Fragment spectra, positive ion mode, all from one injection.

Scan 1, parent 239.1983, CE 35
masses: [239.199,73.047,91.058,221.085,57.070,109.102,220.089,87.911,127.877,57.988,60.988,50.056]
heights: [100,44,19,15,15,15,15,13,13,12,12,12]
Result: Reads as siloxane background ion. This scan alone may not settle the call. Confidence 0.93. Observed at 0.3 min.

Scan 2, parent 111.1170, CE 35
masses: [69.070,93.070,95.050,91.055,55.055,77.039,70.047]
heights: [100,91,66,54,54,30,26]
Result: Ion formula C8H15+; adduct and structure open. Observed at 0.4 min.

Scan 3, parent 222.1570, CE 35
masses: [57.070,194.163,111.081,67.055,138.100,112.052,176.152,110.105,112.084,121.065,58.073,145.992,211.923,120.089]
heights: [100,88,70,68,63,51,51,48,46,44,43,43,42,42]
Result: Ion formula C14H21O2+; adduct and structure open. The selected precursor is its M+1 isotope peak. Observed at 0.3 min.

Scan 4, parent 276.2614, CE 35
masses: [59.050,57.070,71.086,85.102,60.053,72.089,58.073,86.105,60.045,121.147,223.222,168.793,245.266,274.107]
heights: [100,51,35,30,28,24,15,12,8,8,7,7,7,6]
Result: C16H35O3+; most likely C16H34O3 as [M+H]+. No structure assigned. The selected precursor is its M+1 isotope peak. Confidence 0.92. Observed at 0.3 min.

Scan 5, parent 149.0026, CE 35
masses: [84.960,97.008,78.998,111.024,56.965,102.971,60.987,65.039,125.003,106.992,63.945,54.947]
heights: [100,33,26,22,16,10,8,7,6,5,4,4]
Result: Probably not a sample metabolite as such: calcium adduct ion, CaC5H5N2O+. Confidence 0.70. The spectrum may be mixed. Observed at 0.4 min.

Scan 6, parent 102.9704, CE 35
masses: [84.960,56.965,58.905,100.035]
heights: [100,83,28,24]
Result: Reads as inorganic or metal-containing ion. This scan alone may not settle the call. Confidence 0.78. Observed at 0.2 min.

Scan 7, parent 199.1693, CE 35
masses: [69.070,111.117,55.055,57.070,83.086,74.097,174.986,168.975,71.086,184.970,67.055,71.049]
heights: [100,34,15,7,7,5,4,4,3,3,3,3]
ion: ["C5H9+","C8H15+ (C4H8O2 lost)","C4H7+","C4H9+","C6H11+",null,null,null,null,null,null,null]
Result: C12H23O2+; most likely C12H22O2 as [M+H]+. No structure assigned. Confidence 0.87. Observed at 0.3 min.

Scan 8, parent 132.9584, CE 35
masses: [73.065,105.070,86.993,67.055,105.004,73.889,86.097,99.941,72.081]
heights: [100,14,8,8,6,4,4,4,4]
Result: Formula: undetermined. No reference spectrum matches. The spectrum may be mixed. Observed at 0.4 min.

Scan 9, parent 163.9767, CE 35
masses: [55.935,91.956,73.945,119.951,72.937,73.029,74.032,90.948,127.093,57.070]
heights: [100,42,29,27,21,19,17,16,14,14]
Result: Reads as inorganic or metal-containing ion. Confidence 0.80. Observed at 0.3 min.

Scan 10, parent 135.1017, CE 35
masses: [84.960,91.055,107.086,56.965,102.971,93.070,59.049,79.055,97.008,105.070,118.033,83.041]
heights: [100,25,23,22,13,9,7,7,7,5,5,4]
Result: Best ion formula, uncertain: C6H15O3+. Much of the strong signal is not assigned to this ion. The spectrum may be mixed. Observed at 0.3 min.

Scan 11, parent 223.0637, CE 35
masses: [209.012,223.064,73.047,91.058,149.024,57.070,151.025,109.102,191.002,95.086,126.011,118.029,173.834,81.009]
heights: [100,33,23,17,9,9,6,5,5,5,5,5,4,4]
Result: Reads as metal adduct ion. Confidence 0.55. Observed at 0.4 min.

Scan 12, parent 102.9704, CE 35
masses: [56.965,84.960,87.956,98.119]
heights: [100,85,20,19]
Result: Reads as inorganic or metal-containing ion. Confidence 0.65. Observed at 0.3 min.

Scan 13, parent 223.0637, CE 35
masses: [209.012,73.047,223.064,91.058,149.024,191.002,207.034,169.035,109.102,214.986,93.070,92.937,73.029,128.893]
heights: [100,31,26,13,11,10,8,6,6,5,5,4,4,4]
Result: Reads as metal adduct ion. Confidence 0.55. Observed at 0.3 min.

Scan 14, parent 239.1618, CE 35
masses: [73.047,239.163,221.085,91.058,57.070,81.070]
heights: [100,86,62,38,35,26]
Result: Reads as siloxane background ion. This scan alone may not settle the call. Confidence 0.93. The spectrum may be mixed. Observed at 0.4 min.

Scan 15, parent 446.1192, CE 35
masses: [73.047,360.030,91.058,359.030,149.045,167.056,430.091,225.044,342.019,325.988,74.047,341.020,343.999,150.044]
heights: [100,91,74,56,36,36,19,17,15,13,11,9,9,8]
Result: Reads as siloxane background ion. Confidence 0.95. Observed at 0.4 min.

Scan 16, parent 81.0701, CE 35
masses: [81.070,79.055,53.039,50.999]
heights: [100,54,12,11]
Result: Best ion formula, uncertain: C6H9+. Observed at 0.3 min.

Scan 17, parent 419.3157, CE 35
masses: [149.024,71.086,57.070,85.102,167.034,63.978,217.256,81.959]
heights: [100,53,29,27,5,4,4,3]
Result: Candidate ion formulas, none certain: C26H43O4+ 0.90. Top candidate: [M+H]+ of C26H42O4. Assuming C26H43O4+: fragment formulas: 167.034 C8H7O4+, 149.024 C8H5O3+, 85.102 C6H13+, 71.086 C5H11+, 57.070 C4H9+. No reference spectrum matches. Observed at 0.4 min.

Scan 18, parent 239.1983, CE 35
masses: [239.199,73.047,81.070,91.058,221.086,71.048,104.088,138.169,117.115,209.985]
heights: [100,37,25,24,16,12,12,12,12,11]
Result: Reads as siloxane background ion. This scan alone may not settle the call. Confidence 0.93. Observed at 0.3 min.

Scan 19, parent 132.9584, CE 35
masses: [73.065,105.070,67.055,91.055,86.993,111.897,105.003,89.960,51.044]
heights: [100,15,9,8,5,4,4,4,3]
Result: Formula: undetermined. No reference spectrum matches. Observed at 0.3 min.

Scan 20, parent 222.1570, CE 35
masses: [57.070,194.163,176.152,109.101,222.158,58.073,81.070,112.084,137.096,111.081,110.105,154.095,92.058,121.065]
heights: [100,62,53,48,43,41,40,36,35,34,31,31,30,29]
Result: Ion formula C14H21O2+; adduct and structure open. The selected precursor is its M+1 isotope peak. Observed at 0.4 min.

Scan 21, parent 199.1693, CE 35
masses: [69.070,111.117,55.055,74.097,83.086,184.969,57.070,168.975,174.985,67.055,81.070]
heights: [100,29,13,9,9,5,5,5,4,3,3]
ion: ["C5H9+","C8H15+ (C4H8O2 lost)","C4H7+",null,"C6H11+",null,"C4H9+",null,null,null,null]
Result: C12H23O2+; most likely C12H22O2 as [M+H]+. No structure assigned. Confidence 0.87. Observed at 0.4 min.

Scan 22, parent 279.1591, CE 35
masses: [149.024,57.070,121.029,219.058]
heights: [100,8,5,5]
ion: ["C8H5O3+","C4H9+","C7H5O2+",null]
Result: Likely Dibutyl phthalate, CCCCOC(=O)c1ccccc1C(=O)OCCCC or a close isomer (C16H22O4, [M+H]+). Confidence 0.82. Observed at 0.3 min.
Chance of each structure for C16H22O4 [M+H]+: Dibutyl phthalate, CCCCOC(=O)c1ccccc1C(=O)OCCCC 0.82 | Diisobutyl phthalate, CC(C)COC(=O)c1ccccc1C(=O)OCC(C)C 0.06 | none of these 0.12

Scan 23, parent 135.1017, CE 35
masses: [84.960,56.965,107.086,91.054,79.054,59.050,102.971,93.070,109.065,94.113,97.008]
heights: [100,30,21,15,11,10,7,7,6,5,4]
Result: Best ion formula, uncertain: C6H15O3+. Much of the strong signal is not assigned to this ion. The spectrum may be mixed. Observed at 0.4 min.

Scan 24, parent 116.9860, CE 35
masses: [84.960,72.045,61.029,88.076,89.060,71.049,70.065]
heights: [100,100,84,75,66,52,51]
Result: Reads as inorganic or metal-containing ion. This scan alone may not settle the call. Confidence 0.78. The spectrum may be mixed. Observed at 0.4 min.

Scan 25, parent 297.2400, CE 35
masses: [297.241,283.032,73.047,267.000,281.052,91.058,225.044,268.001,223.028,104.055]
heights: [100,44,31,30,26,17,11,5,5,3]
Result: Ion formula C16H34NaO3+; adduct and structure open. Another ion of the same compound would help confirm this. Much of the strong signal is not assigned to this ion. The spectrum may be mixed. Observed at 0.3 min.

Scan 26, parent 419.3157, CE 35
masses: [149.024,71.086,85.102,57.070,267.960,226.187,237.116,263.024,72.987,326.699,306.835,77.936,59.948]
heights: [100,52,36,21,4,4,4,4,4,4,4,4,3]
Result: Candidate ion formulas, none certain: C26H43O4+ 0.87. Top candidate: [M+H]+ of C26H42O4. Assuming C26H43O4+: peaks explained: 149.024 C8H5O3+, 85.102 C6H13+, 71.086 C5H11+, 57.070 C4H9+. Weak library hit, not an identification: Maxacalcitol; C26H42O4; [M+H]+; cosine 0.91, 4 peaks. Observed at 0.3 min.

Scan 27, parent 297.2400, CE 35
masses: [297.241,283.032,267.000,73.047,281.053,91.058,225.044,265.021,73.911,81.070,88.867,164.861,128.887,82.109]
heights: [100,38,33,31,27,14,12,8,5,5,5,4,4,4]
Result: Ion formula C16H34NaO3+; adduct and structure open. Another ion of the same compound would help confirm this. Much of the strong signal is not assigned to this ion. The spectrum may be mixed. Observed at 0.3 min.

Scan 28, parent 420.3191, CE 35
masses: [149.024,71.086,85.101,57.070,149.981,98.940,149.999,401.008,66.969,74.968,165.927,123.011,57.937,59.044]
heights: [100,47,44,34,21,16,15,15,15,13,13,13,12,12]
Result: C26H43O4+; most likely C26H42O4 as [M+H]+. No structure assigned. Class: Benzene and substituted derivatives. The selected precursor is its M+1 isotope peak. Confidence 0.81. Observed at 0.4 min.

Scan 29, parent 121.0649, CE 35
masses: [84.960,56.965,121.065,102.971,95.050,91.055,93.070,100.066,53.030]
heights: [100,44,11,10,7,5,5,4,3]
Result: Ion formula C8H9O+; adduct and structure open. Possibly formed in the source. Much of the strong signal is not assigned to this ion. The spectrum may be mixed. Observed at 0.3 min.

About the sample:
Species: Vibrio cholerae
Instrument: Thermo Fusion Orbitrap
Study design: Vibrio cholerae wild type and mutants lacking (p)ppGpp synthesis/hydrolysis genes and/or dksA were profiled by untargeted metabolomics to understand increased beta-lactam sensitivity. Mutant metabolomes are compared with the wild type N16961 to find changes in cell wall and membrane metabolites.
Method: rp pos
Material: bacterial cells
Strain: N16961 background
Dataset: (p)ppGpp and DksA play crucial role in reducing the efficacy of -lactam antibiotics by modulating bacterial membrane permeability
